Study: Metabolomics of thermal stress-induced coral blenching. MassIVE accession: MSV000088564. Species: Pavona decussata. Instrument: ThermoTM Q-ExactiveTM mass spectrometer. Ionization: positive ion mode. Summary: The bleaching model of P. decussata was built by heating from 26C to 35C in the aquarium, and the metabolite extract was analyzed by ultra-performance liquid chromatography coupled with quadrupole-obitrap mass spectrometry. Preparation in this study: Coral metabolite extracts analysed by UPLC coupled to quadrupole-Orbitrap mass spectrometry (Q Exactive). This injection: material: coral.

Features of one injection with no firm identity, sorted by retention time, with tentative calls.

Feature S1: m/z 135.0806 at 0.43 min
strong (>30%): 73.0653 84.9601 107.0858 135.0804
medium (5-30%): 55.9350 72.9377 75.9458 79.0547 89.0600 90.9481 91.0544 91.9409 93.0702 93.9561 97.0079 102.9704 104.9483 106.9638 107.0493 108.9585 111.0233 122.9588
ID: The ion is C9H11O+.

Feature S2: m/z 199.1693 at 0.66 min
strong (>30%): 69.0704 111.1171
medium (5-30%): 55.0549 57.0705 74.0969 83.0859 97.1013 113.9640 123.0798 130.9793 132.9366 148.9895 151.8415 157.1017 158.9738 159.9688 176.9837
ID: C12H23O2+; most likely C12H22O2 as [M+H]+. No structure assigned.
Annotated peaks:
m/z 111.1171 C8H15+ (C4H8O2 lost)
m/z 97.1013 C7H13+ (C5H10O2 lost)
m/z 83.0859 C6H11+ (C6H12O2 lost)
m/z 69.0704 C5H9+ (C7H14O2 lost)
m/z 57.0705 C4H9+ (C8H14O2 lost)
m/z 55.0549 C4H7+ (C8H16O2 lost)

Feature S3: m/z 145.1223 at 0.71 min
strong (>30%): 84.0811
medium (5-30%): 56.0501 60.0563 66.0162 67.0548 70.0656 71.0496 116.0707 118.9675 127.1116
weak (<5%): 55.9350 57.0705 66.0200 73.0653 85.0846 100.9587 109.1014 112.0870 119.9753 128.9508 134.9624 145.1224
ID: Fragments with one fitting formula: 84.0811 C5H10N+, 71.0496 C4H7O+, 70.0656 C4H8N+. Commonly read as 84.0811 (lysine or pipecolate immonium), 70.0656 (proline immonium), though other structures fit. No confident formula. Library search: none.

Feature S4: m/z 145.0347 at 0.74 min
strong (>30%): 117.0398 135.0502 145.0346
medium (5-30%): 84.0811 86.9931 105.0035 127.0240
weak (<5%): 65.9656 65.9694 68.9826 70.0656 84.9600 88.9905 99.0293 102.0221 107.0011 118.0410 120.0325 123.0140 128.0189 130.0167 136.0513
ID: Reads as magnesium adduct ion (MgC4H9O4+).

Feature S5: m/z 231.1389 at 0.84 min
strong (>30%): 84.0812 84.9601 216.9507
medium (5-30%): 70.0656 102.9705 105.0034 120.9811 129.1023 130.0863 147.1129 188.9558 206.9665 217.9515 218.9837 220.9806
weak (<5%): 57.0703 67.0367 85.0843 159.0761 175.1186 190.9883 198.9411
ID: Fragments with one fitting formula: 84.0812 C5H10N+, 70.0656 C4H8N+. Commonly read as 84.0812 (lysine or pipecolate immonium), though other structures fit. No confident formula. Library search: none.

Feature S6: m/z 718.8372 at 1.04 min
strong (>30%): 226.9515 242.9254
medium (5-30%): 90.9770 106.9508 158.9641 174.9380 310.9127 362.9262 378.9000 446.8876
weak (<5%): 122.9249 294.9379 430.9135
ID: Reads as salt cluster ion (C10H10O20Na10K+).

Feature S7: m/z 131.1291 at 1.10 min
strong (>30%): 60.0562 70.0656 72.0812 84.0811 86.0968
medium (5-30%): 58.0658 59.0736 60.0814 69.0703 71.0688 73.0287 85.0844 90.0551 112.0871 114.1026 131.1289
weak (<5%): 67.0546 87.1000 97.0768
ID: Tentative composition C5H15N4+. The call may need more than this one scan.
Annotated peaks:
m/z 131.1289 precursor
m/z 114.1026 C5H12N3+ (NH3 lost)
m/z 72.0812 C4H10N+ (CH5N3 lost)
m/z 70.0656 C4H8N+ (CH7N3 lost)
m/z 60.0814 C3H10N+ (C2H5N3 lost)
m/z 58.0658 C3H8N+ (C2H7N3 lost)

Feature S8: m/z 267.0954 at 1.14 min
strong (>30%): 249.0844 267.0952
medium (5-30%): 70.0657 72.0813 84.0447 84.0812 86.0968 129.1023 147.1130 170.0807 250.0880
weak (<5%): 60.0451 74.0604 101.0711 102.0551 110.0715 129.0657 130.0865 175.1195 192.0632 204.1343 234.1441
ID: Tentative composition C10H16N2NaO5+.
Annotated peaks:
m/z 267.0952 precursor
m/z 249.0844 C10H14N2NaO4+ (H2O lost)
m/z 192.0632 C8H11NNaO3+ (C2H5NO2 lost)
m/z 170.0807 C8H12NO3+ (C2H4NNaO2 lost)
m/z 147.1130 C6H15N2O2+ (C4HNaO3 lost)
m/z 130.0865 C6H12NO2+ (C4H4NNaO3 lost)
m/z 129.1023 C6H13N2O+ (C4H3NaO4 lost)
m/z 129.0657 C5H9N2O2+ (C5H7NaO3 lost)
m/z 102.0551 C4H8NO2+ (C6H8NNaO3 lost)
m/z 86.0968 C5H12N+ (C5H4NNaO5 lost)
m/z 84.0812 C5H10N+ (C5H6NNaO5 lost)
m/z 84.0447 C4H6NO+ (C6H10NNaO4 lost)
m/z 74.0604 C3H8NO+ (C7H8NNaO4 lost)
m/z 72.0813 C4H10N+ (C6H6NNaO5 lost)
m/z 70.0657 C4H8N+ (C6H8NNaO5 lost)

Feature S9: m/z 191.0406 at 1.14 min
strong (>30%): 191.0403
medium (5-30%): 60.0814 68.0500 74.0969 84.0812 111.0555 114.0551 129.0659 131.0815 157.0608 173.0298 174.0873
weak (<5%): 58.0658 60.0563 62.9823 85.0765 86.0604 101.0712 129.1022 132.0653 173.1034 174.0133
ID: Mass differences fit NH3 to 174.0133, H2O to 173.0298. No confident formula. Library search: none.

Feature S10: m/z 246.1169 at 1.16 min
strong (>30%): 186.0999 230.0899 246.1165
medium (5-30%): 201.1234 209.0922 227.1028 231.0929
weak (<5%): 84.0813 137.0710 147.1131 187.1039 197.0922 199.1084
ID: Fragments with one fitting formula: 84.0813 C5H10N+. No confident formula. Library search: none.

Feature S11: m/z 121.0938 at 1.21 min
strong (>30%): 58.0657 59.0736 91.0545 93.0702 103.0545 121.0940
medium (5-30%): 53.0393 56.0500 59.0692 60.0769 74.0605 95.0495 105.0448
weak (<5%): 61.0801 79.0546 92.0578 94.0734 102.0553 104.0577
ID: No confident formula. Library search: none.

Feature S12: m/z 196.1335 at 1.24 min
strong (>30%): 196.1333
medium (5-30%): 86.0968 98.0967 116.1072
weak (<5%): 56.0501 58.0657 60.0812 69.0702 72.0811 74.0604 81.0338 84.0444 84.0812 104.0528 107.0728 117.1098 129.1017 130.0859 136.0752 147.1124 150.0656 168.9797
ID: Tentative composition C11H18NO2+.
Annotated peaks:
m/z 196.1333 precursor
m/z 136.0752 C8H10NO+ (C3H8O lost)
m/z 130.0859 C6H12NO2+ (C5H6 lost)
m/z 116.1072 C6H14NO+ (C5H4O lost)
m/z 98.0967 C6H12N+ (C5H6O2 lost)
m/z 86.0968 C5H12N+ (C6H6O2 lost)
m/z 84.0812 C5H10N+ (C6H8O2 lost)
m/z 84.0444 C4H6NO+ (C7H12O lost)
m/z 69.0702 C5H9+ (C6H9NO2 lost)

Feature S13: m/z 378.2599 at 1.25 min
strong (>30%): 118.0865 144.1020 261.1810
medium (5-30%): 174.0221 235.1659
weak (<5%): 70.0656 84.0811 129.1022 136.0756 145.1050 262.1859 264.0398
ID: Fragments with one fitting formula: 144.1020 C7H14NO2+, 118.0865 C5H12NO2+. Candidate ion formulas, none certain: C17H36N3O6+ (76% of fragment height). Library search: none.

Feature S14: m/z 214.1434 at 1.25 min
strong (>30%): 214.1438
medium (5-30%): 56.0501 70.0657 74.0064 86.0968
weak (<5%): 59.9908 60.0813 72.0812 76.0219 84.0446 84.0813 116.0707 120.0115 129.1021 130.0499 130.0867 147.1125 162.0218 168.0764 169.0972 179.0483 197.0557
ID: Tentative composition C11H20NO3+.
Annotated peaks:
m/z 214.1438 precursor
m/z 130.0867 C6H12NO2+ (C5H8O lost)
m/z 130.0499 C5H8NO3+ (C6H12 lost)
m/z 116.0707 C5H10NO2+ (C6H10O lost)
m/z 86.0968 C5H12N+ (C6H8O3 lost)
m/z 84.0813 C5H10N+ (C6H10O3 lost)
m/z 84.0446 C4H6NO+ (C7H14O2 lost)
m/z 72.0812 C4H10N+ (C7H10O3 lost)
m/z 70.0657 C4H8N+ (C7H12O3 lost)
m/z 60.0813 C3H10N+ (C8H10O3 lost)
m/z 56.0501 C3H6N+ (C8H14O3 lost)

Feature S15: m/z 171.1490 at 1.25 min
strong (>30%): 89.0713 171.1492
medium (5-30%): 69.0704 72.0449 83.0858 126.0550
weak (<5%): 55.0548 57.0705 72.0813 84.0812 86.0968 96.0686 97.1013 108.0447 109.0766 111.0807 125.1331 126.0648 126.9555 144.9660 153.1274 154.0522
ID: Tentatively 3-Cyclohexyl-1,1-dimethylurea, CN(C)C(=O)NC1CCCCC1 (C9H18N2O, [M+H]+).
Annotated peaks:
m/z 171.1492 precursor
m/z 111.0807 C7H11O+ (C2H8N2 lost)
m/z 97.1013 C7H13+ (C2H6N2O lost)
m/z 89.0713 C3H9N2O+ (C6H10 lost)
m/z 86.0968 C5H12N+ (C4H7NO lost)
m/z 83.0858 C6H11+ (C3H8N2O lost)
m/z 72.0813 C4H10N+ (C5H9NO lost)
m/z 72.0449 C3H6NO+ (C6H13N lost)
m/z 69.0704 C5H9+ (C4H10N2O lost)
m/z 57.0705 C4H9+ (C5H10N2O lost)
m/z 55.0548 C4H7+ (C5H12N2O lost)
Candidates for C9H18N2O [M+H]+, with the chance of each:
3-Cyclohexyl-1,1-dimethylurea, CN(C)C(=O)NC1CCCCC1, p=0.60
none of these, p=0.40
